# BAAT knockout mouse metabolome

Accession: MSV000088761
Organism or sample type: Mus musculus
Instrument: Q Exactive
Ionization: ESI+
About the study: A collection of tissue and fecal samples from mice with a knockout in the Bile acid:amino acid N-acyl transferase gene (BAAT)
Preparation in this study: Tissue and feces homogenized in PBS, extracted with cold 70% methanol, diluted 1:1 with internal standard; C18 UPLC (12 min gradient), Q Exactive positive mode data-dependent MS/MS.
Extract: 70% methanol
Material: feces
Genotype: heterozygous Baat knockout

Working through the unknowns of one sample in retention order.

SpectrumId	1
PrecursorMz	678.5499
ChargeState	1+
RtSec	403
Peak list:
* 55.0545 20 [C4H7+]
* 67.0542 64 [C5H7+]
* 69.0699 24 [C5H9+]
* 79.0542 16 [C6H7+]
* 81.0697 94 [C6H9+]
* 93.0698 23 [C7H9+]
* 95.0854 84 [C7H11+]
* 107.0853 17 [C8H11+]
* 109.1011 43 [C8H13+]
* 121.1013 28 [C9H13+]
* 123.1166 21 [C9H15+]
* 135.1171 15 [C10H15+]
* 147.1169 10 [C11H15+]
* 261.2206 25 [C18H29O+]
* 279.2318 100 [C18H31O2+]
* 297.2421 80 [C18H33O3+]
* 311.2576 21 [C19H35O3+]
* 329.2678 47 [C19H37O4+]
C37H76NO9+; most likely C37H72O9 as [M+NH4]+. No structure assigned. Likely class: Fatty Acyls.

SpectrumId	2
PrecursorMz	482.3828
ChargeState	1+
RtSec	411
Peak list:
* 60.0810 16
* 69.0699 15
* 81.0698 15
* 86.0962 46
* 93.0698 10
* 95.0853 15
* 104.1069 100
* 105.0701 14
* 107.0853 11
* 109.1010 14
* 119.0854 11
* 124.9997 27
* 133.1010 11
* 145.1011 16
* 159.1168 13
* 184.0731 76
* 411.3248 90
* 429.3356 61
Low-mass fragments fit 159.1168 C12H15+, 145.1011 C11H13+, 133.1010 C10H13+, 119.0854 C9H11+, 109.1010 C8H13+, 107.0853 C8H11+, 105.0701 C8H9+, 104.1069 C5H14NO+, 95.0853 C7H11+, 93.0698 C7H9+, 86.0962 C5H12N+, 81.0698 C6H9+, 69.0699 C5H9+, 60.0810 C3H10N+. Possible markers: 104.1069 (choline).

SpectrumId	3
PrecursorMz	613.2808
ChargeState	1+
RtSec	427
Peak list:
* 81.0698 10 [C6H9+]
* 95.0855 11 [C7H11+]
* 107.0855 9 [C8H11+]
* 119.0856 9 [C9H11+]
* 126.0218 58 [C2H8NO3S+]
* 157.1011 11 [C12H13+]
* 159.1165 12 [C12H15+]
* 199.1477 13 [C15H19+]
* 208.0636 13 [C7H14NO4S+]
* 209.1322 19
* 213.1634 10 [C16H21+]
* 227.1422 15 [C16H19O+]
* 319.2410 20
* 337.2521 37
* 462.2663 100
* 480.2768 51
* 498.2879 41
* 516.2994 17 [C26H46NO7S+ loss of H3NO3S]
Ion formula C26H49N2O10S2+; adduct and structure open. Likely class: Steroids and steroid derivatives.
